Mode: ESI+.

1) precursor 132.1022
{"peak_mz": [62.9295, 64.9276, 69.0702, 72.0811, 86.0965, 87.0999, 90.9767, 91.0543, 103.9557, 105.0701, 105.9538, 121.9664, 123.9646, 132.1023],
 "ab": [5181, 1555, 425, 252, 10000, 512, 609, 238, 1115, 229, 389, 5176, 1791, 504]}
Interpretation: Ion C6H14NO2+, likely [M+H]+ of C6H13NO2; structure open. Some main peaks are unassigned, so the spectrum may be mixed. tR 6.4 min.

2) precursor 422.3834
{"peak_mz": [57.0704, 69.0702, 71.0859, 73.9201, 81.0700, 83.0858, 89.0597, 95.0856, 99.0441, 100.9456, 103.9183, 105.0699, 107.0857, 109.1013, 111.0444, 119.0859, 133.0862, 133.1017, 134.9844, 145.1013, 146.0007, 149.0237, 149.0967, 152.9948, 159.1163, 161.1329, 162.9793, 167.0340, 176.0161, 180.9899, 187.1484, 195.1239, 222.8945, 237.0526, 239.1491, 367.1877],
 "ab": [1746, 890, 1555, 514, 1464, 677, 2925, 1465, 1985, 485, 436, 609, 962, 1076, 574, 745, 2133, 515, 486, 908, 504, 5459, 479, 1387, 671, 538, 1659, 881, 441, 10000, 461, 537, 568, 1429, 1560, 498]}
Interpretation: Best ion formula, uncertain: C23H52NO5+. A better scan would help confirm this. tR 6.4 min.

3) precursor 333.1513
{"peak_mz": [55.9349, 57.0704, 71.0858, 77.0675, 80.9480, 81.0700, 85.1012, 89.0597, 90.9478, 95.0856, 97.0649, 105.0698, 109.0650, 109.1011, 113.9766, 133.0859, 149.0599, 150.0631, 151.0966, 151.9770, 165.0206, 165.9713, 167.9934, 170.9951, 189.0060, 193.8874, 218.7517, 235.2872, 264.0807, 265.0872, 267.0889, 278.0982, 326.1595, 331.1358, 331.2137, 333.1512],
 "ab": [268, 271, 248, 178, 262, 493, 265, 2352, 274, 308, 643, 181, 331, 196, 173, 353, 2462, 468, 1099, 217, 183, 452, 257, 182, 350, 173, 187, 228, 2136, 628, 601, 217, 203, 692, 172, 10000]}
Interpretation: Small ions: 109.1011 C8H13+, 109.0650 C7H9O+, 105.0698 C8H9+, 97.0649 C6H9O+, 95.0856 C7H11+, 89.0597 C4H9O2+, 85.1012 C6H13+, 81.0700 C6H9+, 71.0858 C5H11+, 57.0704 C4H9+. Formula: undetermined. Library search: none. tR 6.4 min.

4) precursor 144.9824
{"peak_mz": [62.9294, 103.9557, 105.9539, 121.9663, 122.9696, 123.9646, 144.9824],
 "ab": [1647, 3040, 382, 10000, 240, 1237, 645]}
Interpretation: Reads as inorganic or metal-containing ion. tR 6.4 min.

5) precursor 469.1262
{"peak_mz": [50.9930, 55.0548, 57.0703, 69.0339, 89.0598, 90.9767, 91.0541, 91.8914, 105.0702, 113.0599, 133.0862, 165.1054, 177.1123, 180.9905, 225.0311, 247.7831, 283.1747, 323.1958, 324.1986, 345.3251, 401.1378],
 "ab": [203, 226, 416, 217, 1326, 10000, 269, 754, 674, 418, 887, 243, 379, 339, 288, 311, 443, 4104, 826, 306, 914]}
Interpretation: Small ions: 133.0862 C6H13O3+, 105.0702 C8H9+, 89.0598 C4H9O2+. Formula: undetermined. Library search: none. tR 6.4 min.

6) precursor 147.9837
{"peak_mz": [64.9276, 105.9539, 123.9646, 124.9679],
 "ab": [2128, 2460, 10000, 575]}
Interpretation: Reads as inorganic or metal-containing ion. tR 6.4 min.

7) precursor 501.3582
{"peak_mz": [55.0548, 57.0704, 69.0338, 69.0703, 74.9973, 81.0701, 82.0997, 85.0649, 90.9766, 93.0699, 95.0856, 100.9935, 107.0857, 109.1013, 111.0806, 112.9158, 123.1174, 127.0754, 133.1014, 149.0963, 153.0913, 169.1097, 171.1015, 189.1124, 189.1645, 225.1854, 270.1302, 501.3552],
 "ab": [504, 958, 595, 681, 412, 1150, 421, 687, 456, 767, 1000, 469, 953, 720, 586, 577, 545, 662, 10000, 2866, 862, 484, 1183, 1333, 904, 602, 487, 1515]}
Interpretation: Formula candidates: C31H49O5+ 0.86. Under C31H49O5+: main product ions: 225.1854 C14H25O2+, 189.1645 C14H21+, 189.1124 C9H17O4+, 171.1015 C9H15O3+, 153.0913 C9H13O2+, 149.0963 C10H13O+, 133.1014 C10H13+, 127.0754 C7H11O2+, 123.1174 C9H15+, 111.0806 C7H11O+, 109.1013 C8H13+, 107.0857 C8H11+, 95.0856 C7H11+, 93.0699 C7H9+, 85.0649 C5H9O+, 81.0701 C6H9+, 69.0703 C5H9+, 69.0338 C4H5O+, 57.0704 C4H9+, 55.0548 C4H7+. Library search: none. tR 6.4 min.

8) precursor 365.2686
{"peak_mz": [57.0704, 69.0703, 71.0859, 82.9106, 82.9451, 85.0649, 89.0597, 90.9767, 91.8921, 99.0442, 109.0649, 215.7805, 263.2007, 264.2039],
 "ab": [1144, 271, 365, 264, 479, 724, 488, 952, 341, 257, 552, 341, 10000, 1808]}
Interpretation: Ion C22H37O4+, likely [M+H]+ of C22H36O4; structure open. tR 6.4 min.
Fragment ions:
  57.0704 C4H9+
  85.0649 C5H9O+
  109.0649 C7H9O+
  263.2007 C17H27O2+

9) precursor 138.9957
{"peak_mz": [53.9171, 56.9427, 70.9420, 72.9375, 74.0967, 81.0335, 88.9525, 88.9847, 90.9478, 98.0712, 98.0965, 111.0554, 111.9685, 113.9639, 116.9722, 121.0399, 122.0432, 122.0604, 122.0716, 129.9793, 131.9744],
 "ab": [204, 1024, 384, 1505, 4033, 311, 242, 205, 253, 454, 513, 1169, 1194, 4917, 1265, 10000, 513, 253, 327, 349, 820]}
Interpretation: Reads as inorganic or metal-containing ion. A better scan would help confirm this. tR 6.5 min.

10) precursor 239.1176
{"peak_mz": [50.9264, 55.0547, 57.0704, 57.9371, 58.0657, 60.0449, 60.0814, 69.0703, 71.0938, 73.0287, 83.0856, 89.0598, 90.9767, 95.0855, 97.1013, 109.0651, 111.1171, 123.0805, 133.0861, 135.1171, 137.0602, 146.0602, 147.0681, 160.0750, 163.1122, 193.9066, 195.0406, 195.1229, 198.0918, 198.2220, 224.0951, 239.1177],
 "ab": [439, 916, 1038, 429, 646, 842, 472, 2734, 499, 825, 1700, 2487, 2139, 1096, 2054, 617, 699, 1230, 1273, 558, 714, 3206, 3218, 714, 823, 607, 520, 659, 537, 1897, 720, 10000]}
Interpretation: Best ion formula, uncertain: C15H15N2O+. This spectrum alone may not be enough to confirm it. tR 6.5 min.

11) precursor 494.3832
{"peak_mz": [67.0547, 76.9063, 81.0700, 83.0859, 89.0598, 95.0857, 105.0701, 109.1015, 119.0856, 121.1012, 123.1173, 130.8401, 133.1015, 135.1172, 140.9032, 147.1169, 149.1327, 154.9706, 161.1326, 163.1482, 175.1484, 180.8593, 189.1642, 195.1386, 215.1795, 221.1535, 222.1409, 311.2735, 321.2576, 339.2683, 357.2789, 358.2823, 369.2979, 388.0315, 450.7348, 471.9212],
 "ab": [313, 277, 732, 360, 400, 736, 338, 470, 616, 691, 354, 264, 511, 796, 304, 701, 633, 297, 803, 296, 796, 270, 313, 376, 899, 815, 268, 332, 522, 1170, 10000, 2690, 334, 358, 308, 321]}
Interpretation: Ion C29H52NO5+, likely [M+NH4]+ of C29H48O5; structure open. Some main peaks are unassigned, so the spectrum may be mixed. tR 6.5 min.

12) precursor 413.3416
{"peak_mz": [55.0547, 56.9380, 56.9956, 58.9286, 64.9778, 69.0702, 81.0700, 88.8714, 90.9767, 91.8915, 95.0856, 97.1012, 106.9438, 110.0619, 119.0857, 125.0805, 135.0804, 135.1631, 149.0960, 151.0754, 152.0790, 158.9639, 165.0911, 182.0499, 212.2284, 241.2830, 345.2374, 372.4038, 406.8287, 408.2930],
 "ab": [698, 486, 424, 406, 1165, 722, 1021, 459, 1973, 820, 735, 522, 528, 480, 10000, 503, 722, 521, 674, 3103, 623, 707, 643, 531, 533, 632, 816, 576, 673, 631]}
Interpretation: Ion C28H45O2+, likely [M+H]+ of C28H44O2; structure open. tR 6.5 min.
Fragment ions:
  55.0547 C4H7+
  69.0702 C5H9+
  81.0700 C6H9+
  95.0856 C7H11+
  97.1012 C7H13+
  119.0857 C9H11+
  135.0804 C9H11O+
  149.0960 C10H13O+
  151.0754 C9H11O2+
  165.0911 C10H13O2+
Ranked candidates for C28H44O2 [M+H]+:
  CC(C)=CCCC(C)CCCC(C)=CCCC1(C)CCc2cc(O)c(C)c(C)c2O1, p=0.23
  CC(=CCCC1(C)CCc2c(C)c(O)cc(C)c2O1)CCC=C(C)CCCC(C)C, p=0.21
  C=CC(C(C)CCC=C(C)CCCC(C)C)C1(C)CCc2c(C)c(O)cc(C)c2O1, p=0.04
  other, p=0.52

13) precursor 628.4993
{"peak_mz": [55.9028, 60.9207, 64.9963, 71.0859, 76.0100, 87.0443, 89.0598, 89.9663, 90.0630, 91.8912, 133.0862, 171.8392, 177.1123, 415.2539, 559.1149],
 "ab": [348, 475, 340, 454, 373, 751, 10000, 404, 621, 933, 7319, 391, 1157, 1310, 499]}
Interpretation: Tentatively CCCCCCCCCCCCCCOCCOCCOCCOCCOCCOCCOCCOCCOCCO or a related isomer (C32H66O10, [M+NH4]+). tR 6.5 min.
Fragment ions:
  71.0859 C5H11+
  87.0443 C4H7O2+
  89.0598 C4H9O2+
  133.0862 C6H13O3+
  177.1123 C8H17O4+
  415.2539 C18H39O10+
Ranked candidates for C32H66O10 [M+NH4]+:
  CCCCCCCCCCCCCCOCCOCCOCCOCCOCCOCCOCCOCCOCCO, p=0.65
  other, p=0.35

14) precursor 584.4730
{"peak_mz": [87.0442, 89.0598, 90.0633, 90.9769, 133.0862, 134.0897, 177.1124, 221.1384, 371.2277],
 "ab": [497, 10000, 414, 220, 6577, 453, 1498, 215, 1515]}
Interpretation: Tentatively CCCCCCCCCCCCCCOCCOCCOCCOCCOCCOCCOCCOCCO or a related isomer (C30H62O9, [M+NH4]+). Likely class: Organooxygen compounds. tR 6.6 min.
Fragment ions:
  87.0442 C4H7O2+
  89.0598 C4H9O2+
  133.0862 C6H13O3+
  177.1124 C8H17O4+
  371.2277 C16H35O9+
Ranked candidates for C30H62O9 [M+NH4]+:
  CCCCCCCCCCCCCCOCCOCCOCCOCCOCCOCCOCCOCCO, p=0.60
  other, p=0.40

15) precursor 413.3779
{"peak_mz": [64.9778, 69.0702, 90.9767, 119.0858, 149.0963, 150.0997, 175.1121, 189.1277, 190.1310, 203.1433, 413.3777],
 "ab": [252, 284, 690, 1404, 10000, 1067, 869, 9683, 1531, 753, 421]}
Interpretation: Tentatively alpha-Tocopherol, Cc1c(C)c2c(c(C)c1O)CCC(C)(CCCC(C)CCCC(C)CCCC(C)C)O2 or a related isomer (C29H50O2, [M+H-H2O]+). Likely class: Prenol lipids. tR 6.6 min.
Fragment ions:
  119.0858 C9H11+
  149.0963 C10H13O+
  175.1121 C12H15O+
  189.1277 C13H17O+
  203.1433 C14H19O+
  413.3777 C29H49O+ (precursor)
Ranked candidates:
  alpha-Tocopherol, Cc1c(C)c2c(c(C)c1O)CCC(C)(CCCC(C)CCCC(C)CCCC(C)C)O2 as [M+H-H2O]+, p=0.60
  2,5,7,8-tetramethyl-2-(4,8,12-trimethyltridecyl)chromene, Cc1cc(C)c2c(c1C)OC(C)(CCCC(C)CCCC(C)CCCC(C)C)C=C2 as [M+H]+ (in silico), p=0.04
  2-hexadecyl-2,5,7,8-tetramethyl-3,4-dihydrochromen-6-ol, CCCCCCCCCCCCCCCCC1(C)CCc2c(C)c(O)c(C)c(C)c2O1 as [M+H-H2O]+, p=0.03
  Cc1cc(C)c2c(c1C)OC(C)(CCCC(C)CCCC(C)CCCC(C)C)C(O)C2 as [M+H-H2O]+, p=0.03
  Cc1c(C)c2c(c(C)c1O)CC(C)(CCCC(C)CCCC(C)CCCC(C)C)OC2 as [M+H-H2O]+, p=0.03
  other, p=0.27

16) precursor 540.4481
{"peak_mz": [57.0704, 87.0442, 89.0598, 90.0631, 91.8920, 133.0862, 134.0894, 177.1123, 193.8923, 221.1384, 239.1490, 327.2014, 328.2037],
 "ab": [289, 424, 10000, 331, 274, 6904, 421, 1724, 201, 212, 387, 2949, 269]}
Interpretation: Tentatively CCCCCCCCCCCCCCOCCOCCOCCOCCOCCOCCOCCO or a related isomer (C28H58O8, [M+NH4]+). tR 6.6 min.
Fragment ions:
  87.0442 C4H7O2+
  327.2014 C14H31O8+
Ranked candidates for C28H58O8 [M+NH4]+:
  CCCCCCCCCCCCCCOCCOCCOCCOCCOCCOCCOCCO, p=0.59
  other, p=0.41

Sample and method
Species: Homo sapiens
MS platform: Q Exactive
Study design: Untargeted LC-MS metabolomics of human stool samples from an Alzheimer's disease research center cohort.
Material: stool
Title: U19 Stanford ADRC Samples
Repository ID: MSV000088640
